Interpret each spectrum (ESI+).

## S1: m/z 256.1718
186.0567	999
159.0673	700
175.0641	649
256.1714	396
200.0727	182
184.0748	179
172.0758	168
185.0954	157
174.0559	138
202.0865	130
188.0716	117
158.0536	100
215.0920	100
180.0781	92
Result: Best ion formula, uncertain: C17H22NO+. Much of the strong signal is not assigned to this ion. Retention 4.1 min.

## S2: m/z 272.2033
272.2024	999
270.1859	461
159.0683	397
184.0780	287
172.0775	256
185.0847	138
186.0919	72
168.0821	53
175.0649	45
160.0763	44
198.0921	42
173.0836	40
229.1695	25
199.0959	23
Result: Best ion formula, uncertain: C18H26NO+. This scan alone may not settle the call. Retention 4.1 min.

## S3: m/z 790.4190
383.2302	999
229.1547	735	C11H21N2O3+
233.1289	232	C13H17N2O2+
286.1772	230
261.1251	225
790.4178	209	C41H56N7O9+ (precursor)
530.2981	186
155.0803	182
384.2310	142
120.0813	114	C8H10N+
408.1872	113
562.2670	101
217.1365	86
287.1815	78
Result: Best ion formula, uncertain: C41H56N7O9+. This scan alone may not settle the call. Retention 3.0 min.
Ranked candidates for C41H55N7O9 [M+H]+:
CCC(C)C(NC(=O)C1CCCN1C(=O)CNC(=O)C1CCCN1C(=O)C(Cc1ccccc1)NC(=O)C1CCCN1C(=O)C(N)Cc1ccc(O)cc1)C(=O)O (0.33)
something else (0.67)

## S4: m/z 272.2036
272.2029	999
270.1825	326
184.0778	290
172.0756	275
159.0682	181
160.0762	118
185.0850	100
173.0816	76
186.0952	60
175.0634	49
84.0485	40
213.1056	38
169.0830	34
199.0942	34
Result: Best ion formula, uncertain: C18H26NO+. This scan alone may not settle the call. Retention 3.7 min.

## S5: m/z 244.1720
244.1717	999	C16H22NO+ (precursor)
159.0684	642
172.0756	481	C11H10NO+
242.1567	209
184.0726	167
175.0631	139
186.0910	116	C12H12NO+
185.0904	112
160.0741	89
120.0457	72	C7H6NO+
173.0838	62
128.0592	45
158.0616	40	C10H8NO+
130.0689	36
Result: Likely formula C16H21NO ([M+H]+, ion C16H22NO+). Likely class: Quinolines and derivatives. Retention 3.7 min.
Ranked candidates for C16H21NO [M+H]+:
HHQ, CCCCCCCc1cc(=O)c2ccccc2[nH]1 (0.13)
2-(5-methylhexyl)-1H-quinolin-4-one, CC(C)CCCCc1cc(=O)c2ccccc2[nH]1 (0.05)
something else (0.82)

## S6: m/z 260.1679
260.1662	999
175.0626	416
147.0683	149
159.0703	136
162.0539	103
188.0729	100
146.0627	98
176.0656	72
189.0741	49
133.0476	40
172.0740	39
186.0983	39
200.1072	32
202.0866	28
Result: Probably not a sample metabolite as such: calcium adduct ion, CaC15H26N+. Retention 3.4 min.

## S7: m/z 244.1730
244.1723	999	C16H22NO+ (precursor)
159.0694	445
172.0764	372	C11H10NO+
160.0708	138
242.1540	137
173.0826	125
200.1071	83	C13H14NO+
184.0808	75
162.0528	71
145.0538	69
175.0607	66
185.0797	58
186.0853	34
187.0738	33
Result: [M+H]+ of C16H21NO; best candidate, uncertain: HHQ, CCCCCCCc1cc(=O)c2ccccc2[nH]1. This scan alone may not settle the call. Retention 3.8 min.
Ranked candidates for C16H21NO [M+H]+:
HHQ, CCCCCCCc1cc(=O)c2ccccc2[nH]1 (0.62)
something else (0.38)

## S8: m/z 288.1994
270.1861	999	C18H24NO+
159.0692	323
172.0782	149
286.1837	139
186.0859	110
198.0935	105
271.1906	105
160.0748	102
199.0986	90
188.0679	74
184.0777	62
213.1165	47
175.0627	38
187.0609	37
Result: Best ion formula, uncertain: C18H26NO2+. This scan alone may not settle the call. Retention 3.8 min.

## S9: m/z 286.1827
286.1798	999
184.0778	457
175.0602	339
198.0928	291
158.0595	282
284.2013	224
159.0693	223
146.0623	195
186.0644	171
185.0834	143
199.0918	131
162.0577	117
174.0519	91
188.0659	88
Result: Likely formula C18H23NO2 ([M+H]+, ion C18H24NO2+). Retention 4.1 min.

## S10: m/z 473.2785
229.1560	999
217.1300	135	C8H17N4O3+
230.1637	115	C14H20N3+
247.0500	87
263.1487	80	C13H19N4O2+
120.0791	65	C8H10N+
297.1759	61
167.1557	53	C10H19N2+
299.1129	52	C15H15N4O3+
316.1710	52	C22H22NO+
307.1135	50
399.2317	50	C23H31N2O4+
289.1983	49
221.1070	47	C15H13N2+
Result: Likely formula C25H36N4O5 ([M+H]+, ion C25H37N4O5+). Likely class: Polypeptides. This scan alone may not settle the call. Retention 2.9 min.
Ranked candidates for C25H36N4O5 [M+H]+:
CCC(C)C(NC(=O)C1CCCN1C(=O)C(Cc1ccccc1)NC(=O)C1CCCN1)C(=O)O (in silico) (0.17)
CC(C)CC(NC(=O)C1CCCN1C(=O)C(Cc1ccccc1)NC(=O)C1CCCN1)C(=O)O (in silico) (0.03)
something else (0.80)

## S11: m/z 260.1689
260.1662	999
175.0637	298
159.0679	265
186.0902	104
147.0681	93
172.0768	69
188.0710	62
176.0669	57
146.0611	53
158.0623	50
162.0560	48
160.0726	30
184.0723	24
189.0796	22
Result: Probably not a sample metabolite as such: calcium adduct ion, CaC15H26N+. Retention 3.9 min.

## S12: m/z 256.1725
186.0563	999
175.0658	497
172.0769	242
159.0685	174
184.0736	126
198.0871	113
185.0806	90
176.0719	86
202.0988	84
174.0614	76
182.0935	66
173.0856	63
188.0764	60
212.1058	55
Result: Probably not a sample metabolite as such: calcium adduct ion, CaC13H28O2+. Retention 4.1 min.

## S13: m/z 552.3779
229.1573	999
211.1466	670	C16H19+
183.1511	460	C10H19N2O+
86.0994	221
212.1476	206
230.1580	147
324.2241	128	C12H30N5O5+
306.2204	88	C17H28N3O2+
440.2483	82	C20H34N5O6+
342.2321	78	C12H32N5O6+
428.1889	70
250.1611	67	C18H20N+
285.1908	64	C13H25N4O3+
136.0789	57
Result: Likely formula C28H49N5O6 ([M+H]+, ion C28H50N5O6+). Retention 3.0 min.
Ranked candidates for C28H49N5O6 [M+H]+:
CC(C)CC(N)C(=O)N1CCCC1C(=O)NC(CC(C)C)C(=O)N1CCCC1C(=O)NC(CC(C)C)C(=O)O (0.15)
CCC(C)C(N)C(=O)N1CCCC1C(=O)NC(C(=O)N1CCCC1C(=O)NC(C(=O)O)C(C)CC)C(C)CC (in silico) (0.03)
something else (0.82)

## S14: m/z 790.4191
383.2277	999
229.1560	822
286.1757	370
233.1296	222
384.2290	210
790.4098	203	C41H56N7O9+ (precursor)
136.0731	161
261.1232	160	C14H17N2O3+
530.2990	124
155.0811	110	C7H11N2O2+
390.1836	104
408.1924	96
245.1309	70
230.1556	58	C15H20NO+
Result: Best ion formula, uncertain: C41H56N7O9+. This scan alone may not settle the call. Retention 3.1 min.
Ranked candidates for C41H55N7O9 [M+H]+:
CCC(C)C(NC(=O)C1CCCN1C(=O)CNC(=O)C1CCCN1C(=O)C(Cc1ccccc1)NC(=O)C1CCCN1C(=O)C(N)Cc1ccc(O)cc1)C(=O)O (0.42)
something else (0.58)

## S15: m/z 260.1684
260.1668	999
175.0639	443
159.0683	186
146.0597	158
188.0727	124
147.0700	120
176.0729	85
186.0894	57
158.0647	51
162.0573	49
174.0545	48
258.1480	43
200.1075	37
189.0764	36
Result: Probably not a sample metabolite as such: calcium adduct ion, CaC15H26N+. Retention 3.7 min.

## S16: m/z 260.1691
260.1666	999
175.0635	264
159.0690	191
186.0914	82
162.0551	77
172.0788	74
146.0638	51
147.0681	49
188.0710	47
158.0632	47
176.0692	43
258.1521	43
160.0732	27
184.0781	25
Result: Probably not a sample metabolite as such: calcium adduct ion, CaC15H26N+. Retention 3.8 min.

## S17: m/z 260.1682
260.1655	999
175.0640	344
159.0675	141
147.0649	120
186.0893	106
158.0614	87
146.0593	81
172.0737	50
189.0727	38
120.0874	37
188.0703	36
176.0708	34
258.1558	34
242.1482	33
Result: Probably not a sample metabolite as such: calcium adduct ion, CaC15H26N+. Retention 3.3 min.

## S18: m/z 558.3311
263.1432	999	C19H19O+
360.1905	785
361.1865	288	C18H25N4O4+
245.1319	177	C19H17+
232.1211	120	C11H14N5O+
264.1465	120
230.1217	108
71.0663	106
228.0827	103	C17H10N+
327.2137	103	C18H31O5+
432.6852	103
171.1512	100
195.1095	100	C5H15N4O4+
70.0616	94
Result: [M+H]+ of C29H43N5O6; probably CC(C)C(N)C(=O)NC(C(=O)N1CCCC1C(=O)N1CCCC1C(=O)NC(Cc1ccccc1)C(=O)O)C(C)C or a near isomer. Likely class: Polypeptides. This scan alone may not settle the call. Retention 2.9 min.
Ranked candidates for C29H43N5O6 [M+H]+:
CC(C)C(N)C(=O)NC(C(=O)N1CCCC1C(=O)N1CCCC1C(=O)NC(Cc1ccccc1)C(=O)O)C(C)C (0.74)
something else (0.26)

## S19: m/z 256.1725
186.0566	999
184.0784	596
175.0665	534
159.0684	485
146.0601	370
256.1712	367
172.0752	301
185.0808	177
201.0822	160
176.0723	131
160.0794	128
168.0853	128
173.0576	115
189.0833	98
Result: Probably not a sample metabolite as such: calcium adduct ion, CaC13H28O2+. Retention 4.1 min.

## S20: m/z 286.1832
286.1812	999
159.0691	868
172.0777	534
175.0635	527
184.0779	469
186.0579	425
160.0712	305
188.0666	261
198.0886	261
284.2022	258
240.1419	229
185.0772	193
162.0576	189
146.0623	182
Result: Best ion formula, uncertain: C18H24NO2+. This scan alone may not settle the call. Much of the strong signal is not assigned to this ion. Retention 4.0 min.

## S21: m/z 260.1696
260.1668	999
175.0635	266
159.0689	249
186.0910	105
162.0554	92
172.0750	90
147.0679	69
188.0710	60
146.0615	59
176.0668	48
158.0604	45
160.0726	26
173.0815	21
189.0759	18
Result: Probably not a sample metabolite as such: calcium adduct ion, CaC15H26N+. Retention 4.0 min.

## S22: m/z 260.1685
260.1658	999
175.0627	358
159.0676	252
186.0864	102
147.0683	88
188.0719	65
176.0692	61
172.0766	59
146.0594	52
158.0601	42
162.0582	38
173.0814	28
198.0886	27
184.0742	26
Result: Probably not a sample metabolite as such: calcium adduct ion, CaC15H26N+. Retention 3.9 min.

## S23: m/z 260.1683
260.1662	999	C16H22NO2+ (precursor)
175.0641	330
147.0678	109
146.0614	81	C9H8NO+
159.0670	72
186.0939	71
172.0751	67	C11H10NO+
176.0684	60
188.0722	60	C11H10NO2+
200.1069	45	C13H14NO+
162.0572	39
158.0641	34
189.0693	28
134.0565	27
Result: [M+H]+ of C16H21NO2; best candidate, uncertain: 2-heptyl-3-hydroxy-4(1H)-Quinolone, CCCCCCCc1nc2ccccc2c(O)c1O. Retention 3.5 min.
Ranked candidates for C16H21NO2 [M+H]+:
2-heptyl-3-hydroxy-4(1H)-Quinolone, CCCCCCCc1nc2ccccc2c(O)c1O (0.64)
something else (0.36)

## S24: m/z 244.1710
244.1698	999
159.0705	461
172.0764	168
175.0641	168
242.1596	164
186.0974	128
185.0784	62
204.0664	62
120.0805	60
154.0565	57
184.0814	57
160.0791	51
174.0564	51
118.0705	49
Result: Best ion formula, uncertain: C16H22NO+. This scan alone may not settle the call. Retention 3.6 min.

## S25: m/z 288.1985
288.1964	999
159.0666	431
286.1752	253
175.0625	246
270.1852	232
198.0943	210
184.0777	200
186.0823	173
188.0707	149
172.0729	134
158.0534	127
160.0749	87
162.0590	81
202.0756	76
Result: Best ion formula, uncertain: C18H26NO2+. Retention 3.9 min.

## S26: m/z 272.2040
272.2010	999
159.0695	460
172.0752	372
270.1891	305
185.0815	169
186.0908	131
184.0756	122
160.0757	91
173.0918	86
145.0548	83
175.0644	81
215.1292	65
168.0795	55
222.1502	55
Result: Best ion formula, uncertain: C18H26NO+. This scan alone may not settle the call. Retention 3.6 min.

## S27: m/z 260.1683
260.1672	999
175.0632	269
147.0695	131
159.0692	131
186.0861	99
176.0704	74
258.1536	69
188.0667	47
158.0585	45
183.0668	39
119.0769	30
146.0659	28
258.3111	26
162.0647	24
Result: Probably not a sample metabolite as such: calcium adduct ion, CaC15H26N+. Retention 3.3 min.

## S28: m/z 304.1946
286.1829	999	C18H24NO2+
159.0696	334
162.0610	216
174.0565	216	C10H8NO2+
172.0737	187	C11H10NO+
175.0626	160
287.1826	160
176.0720	157	C10H10NO2+
183.0660	134
198.1040	124
288.1905	118
158.0796	115	C7H12NO3+
215.1293	108
284.1968	95
Result: Best ion formula, uncertain: C18H26NO3+. This scan alone may not settle the call. Retention 4.0 min.

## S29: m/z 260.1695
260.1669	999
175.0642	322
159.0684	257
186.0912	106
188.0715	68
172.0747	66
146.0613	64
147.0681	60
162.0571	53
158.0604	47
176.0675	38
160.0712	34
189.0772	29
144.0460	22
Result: Probably not a sample metabolite as such: calcium adduct ion, CaC15H26N+. Retention 4.1 min.

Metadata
Sample origin: Pseudomonas aeruginosa
Instrument: microTOF LC
Preparation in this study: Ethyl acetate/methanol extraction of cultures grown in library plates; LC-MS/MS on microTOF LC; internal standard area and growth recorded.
Strain: PA14
Extract: ethyl acetate/methanol
Genotype: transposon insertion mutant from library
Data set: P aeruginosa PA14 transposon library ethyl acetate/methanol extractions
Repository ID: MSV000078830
